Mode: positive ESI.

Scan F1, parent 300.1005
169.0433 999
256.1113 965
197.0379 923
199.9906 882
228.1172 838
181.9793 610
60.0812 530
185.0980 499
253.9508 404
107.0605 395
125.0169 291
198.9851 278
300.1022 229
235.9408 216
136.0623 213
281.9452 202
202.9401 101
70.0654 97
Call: Precursor loses CO2 to 256.1113. Small ions: 107.0605 C6H7N2+, 70.0654 C4H8N+, 60.0812 C3H10N+. It comes off at 0.3 min.

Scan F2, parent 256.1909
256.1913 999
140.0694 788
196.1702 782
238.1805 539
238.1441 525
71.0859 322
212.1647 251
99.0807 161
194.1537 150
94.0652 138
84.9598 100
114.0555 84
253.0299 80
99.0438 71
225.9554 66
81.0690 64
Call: The ion is C14H26NO3+. It comes off at 2.9 min.
Peaks:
- m/z 256.1913 C14H26NO3+ precursor
- m/z 238.1805 C14H24NO2+
- m/z 212.1647 C12H22NO2+
- m/z 196.1702 C12H22NO+
- m/z 194.1537 C12H20NO+
- m/z 114.0555 C5H8NO2+
- m/z 99.0807 C6H11O+
- m/z 99.0438 C5H7O2+
- m/z 94.0652 C6H8N+
- m/z 81.0690 C6H9+
- m/z 71.0859 C5H11+
Candidates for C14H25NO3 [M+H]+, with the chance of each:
- CCCCCC(O)C=CCN1CCCC1C(=O)O (0.15)
- not listed (0.85)

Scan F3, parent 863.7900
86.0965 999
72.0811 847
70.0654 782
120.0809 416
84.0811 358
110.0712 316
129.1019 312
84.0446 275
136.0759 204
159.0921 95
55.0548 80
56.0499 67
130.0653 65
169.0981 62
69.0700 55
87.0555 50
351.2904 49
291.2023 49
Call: Small ions: 159.0921 C10H11N2+, 136.0759 C8H10NO+, 130.0653 C9H8N+, 120.0809 C8H10N+, 110.0712 C5H8N3+, 86.0965 C5H12N+, 84.0811 C5H10N+, 84.0446 C4H6NO+, 72.0811 C4H10N+, 70.0654 C4H8N+, 69.0700 C5H9+, 56.0499 C3H6N+, 55.0548 C4H7+. Commonly read as 136.0759 (tyrosine immonium), 120.0809 (phenylalanine immonium), 110.0712 (histidine immonium), though other structures fit. It comes off at 4.6 min.

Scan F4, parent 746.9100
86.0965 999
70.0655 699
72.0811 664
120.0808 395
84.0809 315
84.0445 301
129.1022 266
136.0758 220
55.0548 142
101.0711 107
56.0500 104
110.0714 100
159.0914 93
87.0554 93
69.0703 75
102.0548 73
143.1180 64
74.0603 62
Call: Small ions: 159.0914 C10H11N2+, 143.1180 C7H15N2O+, 136.0758 C8H10NO+, 129.1022 C6H13N2O+, 120.0808 C8H10N+, 110.0714 C5H8N3+, 102.0548 C4H8NO2+, 101.0711 C4H9N2O+, 87.0554 C3H7N2O+, 86.0965 C5H12N+, 84.0809 C5H10N+, 84.0445 C4H6NO+, 74.0603 C3H8NO+, 72.0811 C4H10N+, 70.0655 C4H8N+, 69.0703 C5H9+, 56.0500 C3H6N+, 55.0548 C4H7+. Commonly read as 136.0758 (tyrosine immonium), 120.0808 (phenylalanine immonium), 84.0809 (lysine or pipecolate immonium), though other structures fit. It comes off at 4.6 min.

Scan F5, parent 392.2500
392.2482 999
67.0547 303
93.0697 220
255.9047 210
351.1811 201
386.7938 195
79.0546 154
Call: Tentative composition C26H35NP+. It comes off at 5.4 min.

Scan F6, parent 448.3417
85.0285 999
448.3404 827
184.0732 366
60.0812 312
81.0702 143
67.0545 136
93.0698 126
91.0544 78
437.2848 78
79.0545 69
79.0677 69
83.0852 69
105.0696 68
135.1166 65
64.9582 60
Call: Small ions: 135.1166 C10H15+, 105.0696 C8H9+, 93.0698 C7H9+, 91.0544 C7H7+, 85.0285 C4H5O2+, 83.0852 C6H11+, 81.0702 C6H9+, 79.0545 C6H7+, 67.0545 C5H7+, 60.0812 C3H10N+. Commonly read as 85.0285 (the acylcarnitine marker), though other structures fit. It comes off at 6.4 min.

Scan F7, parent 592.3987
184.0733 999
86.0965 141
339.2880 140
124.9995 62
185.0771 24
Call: Likely the lipid PC 22:1 (C30H58NO8P, [M+H]+). It comes off at 6.7 min.
Peaks:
- m/z 339.2880 C21H39O3+
- m/z 184.0733 C5H15NO4P+
- m/z 124.9995 C2H6O4P+
- m/z 86.0965 C5H12N+

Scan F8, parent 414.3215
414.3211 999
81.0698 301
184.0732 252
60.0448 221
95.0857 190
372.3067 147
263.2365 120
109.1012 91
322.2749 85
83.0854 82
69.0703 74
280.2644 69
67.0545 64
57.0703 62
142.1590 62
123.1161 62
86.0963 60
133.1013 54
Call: Small ions: 142.1590 C9H20N+, 133.1013 C10H13+, 109.1012 C8H13+, 95.0857 C7H11+, 86.0963 C5H12N+, 83.0854 C6H11+, 81.0698 C6H9+, 69.0703 C5H9+, 67.0545 C5H7+, 60.0448 C2H6NO+, 57.0703 C4H9+. It comes off at 6.8 min.

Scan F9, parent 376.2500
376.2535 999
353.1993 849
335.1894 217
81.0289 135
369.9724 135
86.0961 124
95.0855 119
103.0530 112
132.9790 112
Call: Small ions: 95.0855 C7H11+, 86.0961 C5H12N+. It comes off at 6.8 min.

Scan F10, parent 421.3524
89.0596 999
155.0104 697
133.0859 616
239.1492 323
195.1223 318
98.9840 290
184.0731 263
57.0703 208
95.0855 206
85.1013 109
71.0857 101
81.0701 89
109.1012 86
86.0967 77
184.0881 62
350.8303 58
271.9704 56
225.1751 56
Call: C23H49O6+; most likely C23H48O6 as [M+H]+. No structure assigned. Likely class: Organooxygen compounds. It comes off at 7.4 min.
Peaks:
- m/z 239.1492 C10H23O6+
- m/z 195.1223 C8H19O5+
- m/z 109.1012 C8H13+
- m/z 95.0855 C7H11+
- m/z 85.1013 C6H13+
- m/z 81.0701 C6H9+
- m/z 71.0857 C5H11+
- m/z 57.0703 C4H9+
Candidates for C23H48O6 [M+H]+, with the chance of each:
- 2-[2-[2-[2-(2-tridecoxyethoxy)ethoxy]ethoxy]ethoxy]ethanol, CCCCCCCCCCCCCOCCOCCOCCOCCOCCO (0.12)
- CCCCCCCCCCCC(C)OCCOCCOCCOCCOCCO (in silico) (0.03)
- not listed (0.85)

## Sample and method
Organism or sample type: Mus musculus
Acquired on: Q Exactive
Sex: female
Method: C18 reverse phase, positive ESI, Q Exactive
Material: kidney
Extract: methanol-water (1:1)
Study: ABX 3D Mouse Plates 17-21
Accession: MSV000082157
